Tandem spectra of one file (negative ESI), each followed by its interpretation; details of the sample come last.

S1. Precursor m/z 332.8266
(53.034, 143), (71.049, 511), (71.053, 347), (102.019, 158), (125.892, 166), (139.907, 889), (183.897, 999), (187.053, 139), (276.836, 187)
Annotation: Likely inorganic or metal-containing ion. (p = 0.80). RT 0.8 min. CE 21.5.

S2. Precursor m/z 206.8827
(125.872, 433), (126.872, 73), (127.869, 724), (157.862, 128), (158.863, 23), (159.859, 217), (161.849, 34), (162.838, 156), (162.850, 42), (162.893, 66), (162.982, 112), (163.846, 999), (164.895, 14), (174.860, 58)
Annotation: Likely inorganic or metal-containing ion. (p = 0.65) The spectrum may be mixed. RT 0.8 min. CE 21.5.

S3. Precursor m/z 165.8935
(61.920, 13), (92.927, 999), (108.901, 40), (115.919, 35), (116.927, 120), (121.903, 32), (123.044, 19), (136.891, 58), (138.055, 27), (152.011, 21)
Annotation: Likely inorganic or metal-containing ion. (p = 0.80) The spectrum may be mixed. RT 0.9 min. CE 21.5.

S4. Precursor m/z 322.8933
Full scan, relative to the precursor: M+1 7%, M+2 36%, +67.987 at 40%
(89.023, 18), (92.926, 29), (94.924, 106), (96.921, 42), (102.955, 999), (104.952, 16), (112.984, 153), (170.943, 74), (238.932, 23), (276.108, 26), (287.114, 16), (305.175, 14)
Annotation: Likely inorganic or metal-containing ion. (p = 0.80). RT 0.9 min. CE 21.5.

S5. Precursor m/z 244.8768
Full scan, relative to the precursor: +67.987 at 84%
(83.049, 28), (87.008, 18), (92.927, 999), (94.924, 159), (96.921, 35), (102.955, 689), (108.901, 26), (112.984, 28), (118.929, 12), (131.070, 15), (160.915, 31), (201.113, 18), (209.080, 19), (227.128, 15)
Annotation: Likely inorganic or metal-containing ion. (p = 0.80). RT 0.9 min. CE 21.5.

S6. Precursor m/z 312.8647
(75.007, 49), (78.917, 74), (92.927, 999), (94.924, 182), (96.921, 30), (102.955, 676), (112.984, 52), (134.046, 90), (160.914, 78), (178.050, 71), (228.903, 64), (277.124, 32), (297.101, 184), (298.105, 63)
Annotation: Likely inorganic or metal-containing ion. (p = 0.80) The spectrum may be mixed. RT 0.9 min. CE 21.5.

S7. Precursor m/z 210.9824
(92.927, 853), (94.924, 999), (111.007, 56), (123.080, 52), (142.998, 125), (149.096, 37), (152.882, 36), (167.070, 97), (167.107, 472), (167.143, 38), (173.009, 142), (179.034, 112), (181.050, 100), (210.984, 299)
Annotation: Best ion formula, uncertain: C6H6ClO6-. The selected precursor is its M+2 isotope peak. The spectrum may be mixed. RT 0.9 min. CE 21.5.

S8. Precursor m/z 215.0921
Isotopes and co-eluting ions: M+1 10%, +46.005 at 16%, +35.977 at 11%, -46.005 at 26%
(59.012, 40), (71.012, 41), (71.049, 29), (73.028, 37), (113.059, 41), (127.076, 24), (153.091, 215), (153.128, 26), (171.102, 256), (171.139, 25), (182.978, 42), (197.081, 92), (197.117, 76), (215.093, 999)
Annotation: Best ion formula, uncertain: C10H15O5-. RT 1.0 min. CE 21.5.

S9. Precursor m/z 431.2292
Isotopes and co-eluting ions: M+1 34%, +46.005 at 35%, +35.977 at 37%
(112.984, 22), (125.096, 28), (163.033, 17), (179.055, 13) C6H11O6-, (187.097, 312) C9H15O4-, (197.081, 23) C10H13O4-, (223.133, 14) C13H19O3-, (237.039, 13) C11H9O6-, (252.064, 32), (261.134, 183) C12H21O6-, (269.139, 12), (269.175, 21) C15H25O4-, (385.182, 16), (431.228, 999) C21H35O9- precursor
Annotation: Ion C21H35O9-, likely [M-H]- of C21H36O9; structure open. Another ion of the same compound would help confirm this. (p = 0.75). RT 1.0 min. CE 21.5.

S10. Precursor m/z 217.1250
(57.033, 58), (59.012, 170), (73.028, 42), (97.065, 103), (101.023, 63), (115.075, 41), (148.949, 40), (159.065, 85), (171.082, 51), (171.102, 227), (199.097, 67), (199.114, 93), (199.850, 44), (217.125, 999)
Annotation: Precursor loses H2O to 199.114. No formula scored well. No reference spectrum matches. The spectrum may be mixed. RT 1.0 min. CE 21.5.

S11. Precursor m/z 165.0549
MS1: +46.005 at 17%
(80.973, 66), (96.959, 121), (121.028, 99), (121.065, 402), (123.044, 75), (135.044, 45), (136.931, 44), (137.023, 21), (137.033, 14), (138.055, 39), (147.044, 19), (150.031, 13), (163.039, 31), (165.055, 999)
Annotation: Precursor loses CH2O to 135.044, C2H2O to 123.044, CO2 to 121.065. No formula scored well. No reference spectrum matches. RT 1.0 min. CE 21.5.

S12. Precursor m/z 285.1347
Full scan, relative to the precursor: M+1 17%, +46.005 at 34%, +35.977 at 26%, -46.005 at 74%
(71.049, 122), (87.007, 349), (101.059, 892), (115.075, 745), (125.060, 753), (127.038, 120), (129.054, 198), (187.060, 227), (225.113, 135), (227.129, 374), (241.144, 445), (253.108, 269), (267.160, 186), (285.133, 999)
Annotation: Best ion formula, uncertain: C14H21O6-. RT 1.0 min. CE 21.5.

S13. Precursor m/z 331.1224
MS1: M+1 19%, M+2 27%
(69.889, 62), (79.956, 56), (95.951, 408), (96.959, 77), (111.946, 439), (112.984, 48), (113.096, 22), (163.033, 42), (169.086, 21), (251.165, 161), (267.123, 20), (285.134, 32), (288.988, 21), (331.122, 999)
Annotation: Ion C15H23O6S-, likely [M-H]- of C15H24O6S; structure open. RT 1.0 min. CE 21.5.

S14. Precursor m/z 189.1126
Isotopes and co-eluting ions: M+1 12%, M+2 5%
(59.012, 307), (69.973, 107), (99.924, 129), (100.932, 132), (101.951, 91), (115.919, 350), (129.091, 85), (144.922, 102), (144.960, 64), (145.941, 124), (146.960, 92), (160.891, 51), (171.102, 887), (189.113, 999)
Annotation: Ion C9H17O4-, likely [M-H]- of C9H18O4; structure open. RT 1.1 min. CE 21.5.

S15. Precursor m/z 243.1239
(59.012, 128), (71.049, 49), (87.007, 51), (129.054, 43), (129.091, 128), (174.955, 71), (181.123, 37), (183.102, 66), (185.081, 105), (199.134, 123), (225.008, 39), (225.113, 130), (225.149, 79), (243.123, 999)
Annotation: Best ion formula, uncertain: C12H19O5-. The spectrum may be mixed. RT 1.1 min. CE 21.5.

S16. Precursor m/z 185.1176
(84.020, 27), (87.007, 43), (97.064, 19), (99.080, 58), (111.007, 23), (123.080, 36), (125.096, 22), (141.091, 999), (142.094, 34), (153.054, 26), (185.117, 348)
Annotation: Ranked ion formulas (unconfirmed): C4H18N4O2P- (score 0.12, explains 75%). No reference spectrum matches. The spectrum may be mixed. RT 1.1 min. CE 21.5.

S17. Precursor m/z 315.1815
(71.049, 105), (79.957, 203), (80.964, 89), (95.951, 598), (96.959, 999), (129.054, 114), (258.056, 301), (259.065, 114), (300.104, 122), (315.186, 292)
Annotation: Best ion formula, uncertain: C16H27O6-. A better scan would help confirm this. The spectrum may be mixed. RT 1.1 min. CE 21.5.

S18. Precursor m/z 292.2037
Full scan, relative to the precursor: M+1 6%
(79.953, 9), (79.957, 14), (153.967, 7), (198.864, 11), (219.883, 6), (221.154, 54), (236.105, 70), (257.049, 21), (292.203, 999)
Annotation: Composition C15H31O3S-; not identified further. The selected precursor is its M+1 isotope peak. RT 1.4 min. CE 21.5.

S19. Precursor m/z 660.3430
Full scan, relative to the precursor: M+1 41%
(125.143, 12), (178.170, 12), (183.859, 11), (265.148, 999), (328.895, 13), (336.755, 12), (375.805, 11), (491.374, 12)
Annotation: Ranked ion formulas (unconfirmed): C32H54NO11S- (score 0.74, explains 63%). If right, neutral C32H55NO11S, [M-H]-. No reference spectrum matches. RT 1.4 min. CE 21.5.

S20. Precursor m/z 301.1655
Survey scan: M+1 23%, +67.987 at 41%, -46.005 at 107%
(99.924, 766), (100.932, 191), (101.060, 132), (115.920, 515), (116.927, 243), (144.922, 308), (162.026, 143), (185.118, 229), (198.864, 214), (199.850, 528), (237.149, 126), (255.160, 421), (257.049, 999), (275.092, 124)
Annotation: Composition C15H25O6-; not identified further. Some main peaks are unassigned, so the spectrum may be mixed. RT 1.6 min. CE 21.5.

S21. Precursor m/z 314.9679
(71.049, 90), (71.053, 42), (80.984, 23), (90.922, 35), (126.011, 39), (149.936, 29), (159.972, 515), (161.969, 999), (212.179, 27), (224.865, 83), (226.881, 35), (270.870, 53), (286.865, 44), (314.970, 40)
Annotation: Likely inorganic or metal-containing ion. (p = 0.80) The spectrum may be mixed. RT 1.7 min. CE 21.5.

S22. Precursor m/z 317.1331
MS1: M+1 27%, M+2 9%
(52.067, 16), (99.924, 23), (115.075, 27), (118.905, 17), (141.901, 15), (161.969, 226), (162.026, 24), (163.033, 19), (163.966, 130), (219.059, 999) C11H11N2OS- loss of C6H10O, (272.067, 57), (275.099, 15), (275.123, 806) C15H19N2OS- loss of C2H2O, (317.133, 268) C17H21N2O2S- precursor
Annotation: Ion C17H21N2O2S-, likely [M-H]- of C17H22N2O2S; structure open. (p = 0.83). RT 1.7 min. CE 21.5.

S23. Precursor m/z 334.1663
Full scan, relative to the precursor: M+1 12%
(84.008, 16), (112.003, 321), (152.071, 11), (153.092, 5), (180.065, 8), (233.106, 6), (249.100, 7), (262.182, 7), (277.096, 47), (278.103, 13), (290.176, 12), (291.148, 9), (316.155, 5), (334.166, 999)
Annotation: Best ion formula, uncertain: C18H24NO5-. RT 1.7 min. CE 21.5.

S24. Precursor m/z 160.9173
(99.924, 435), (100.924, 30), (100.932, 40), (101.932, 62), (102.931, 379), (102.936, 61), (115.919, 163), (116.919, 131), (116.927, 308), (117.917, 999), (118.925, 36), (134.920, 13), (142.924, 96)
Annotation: Likely inorganic or metal-containing ion. (p = 0.80) The spectrum may be mixed. RT 1.8 min. CE 21.5.

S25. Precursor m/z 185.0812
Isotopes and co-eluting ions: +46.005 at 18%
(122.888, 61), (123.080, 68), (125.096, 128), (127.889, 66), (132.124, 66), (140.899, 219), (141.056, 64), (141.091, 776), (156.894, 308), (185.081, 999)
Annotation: Precursor loses CO2 to 141.091. No formula scored well. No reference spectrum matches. RT 1.8 min. CE 21.5.

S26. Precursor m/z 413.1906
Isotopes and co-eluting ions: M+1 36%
(95.980, 15), (130.052, 107), (131.046, 16), (146.048, 126) C8H6N2O-•, (161.885, 87), (177.880, 159), (194.015, 999) C8H6N2O2S-•, (213.108, 16), (381.060, 20), (413.191, 31) C23H29N2O3S- precursor
Annotation: Ion C23H29N2O3S-, likely [M-H]- of C23H30N2O3S; structure open. (p = 0.70). RT 2.0 min. CE 21.5.
Chance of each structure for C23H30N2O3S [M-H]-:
  15% Cc1ccc2nc(S(=O)(=O)Cc3cc(C(C)(C)C)c(O)c(C(C)(C)C)c3)[nH]c2c1 (in silico)
  85% none of these

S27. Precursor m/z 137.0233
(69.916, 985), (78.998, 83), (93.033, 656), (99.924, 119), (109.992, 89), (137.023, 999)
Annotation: Likely inorganic or metal-containing ion. A better scan would help confirm this. (p = 0.78) The spectrum may be mixed. RT 2.1 min. CE 21.5.

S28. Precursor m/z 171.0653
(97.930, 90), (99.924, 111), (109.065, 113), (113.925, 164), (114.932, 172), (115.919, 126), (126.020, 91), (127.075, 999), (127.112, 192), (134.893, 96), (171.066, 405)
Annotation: Precursor loses CO2 to 127.075. No formula scored well. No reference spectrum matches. The spectrum may be mixed. RT 2.3 min. CE 21.5.

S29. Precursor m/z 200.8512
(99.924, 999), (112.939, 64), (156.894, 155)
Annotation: Likely inorganic or metal-containing ion. A better scan would help confirm this. (p = 0.78) The spectrum may be mixed. RT 2.7 min. CE 21.5.

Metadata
Organism or sample type: Solanum lycopersicum
Instrument: Thermo Q Exactive Plus Orbitrap
Material: roots
Strain: Moneymaker
Extract: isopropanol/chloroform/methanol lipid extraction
Method: C30 reversed phase, negative mode
Treatment: control (no waterlogging)
Run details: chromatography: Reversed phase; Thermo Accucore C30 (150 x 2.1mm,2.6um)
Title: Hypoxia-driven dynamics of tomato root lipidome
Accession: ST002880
